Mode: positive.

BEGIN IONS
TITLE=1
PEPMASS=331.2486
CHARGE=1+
67.055 34 C5H7+
81.071 46 C6H9+
93.070 32 C7H9+
95.086 32 C7H11+
98.985 25
107.050 100 C7H7O+
107.086 24 C8H11+
135.117 36 C10H15+ (loss of C8H20O5)
277.216 24
295.225 40
END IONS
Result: Tentative composition C18H35O5+. Estimated probability 0.88. tR 12.7 min.

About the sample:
Organism or sample type: Cyrtopodium glutiniferum
Mass spectrometer: Q Exactive Plus
Preparation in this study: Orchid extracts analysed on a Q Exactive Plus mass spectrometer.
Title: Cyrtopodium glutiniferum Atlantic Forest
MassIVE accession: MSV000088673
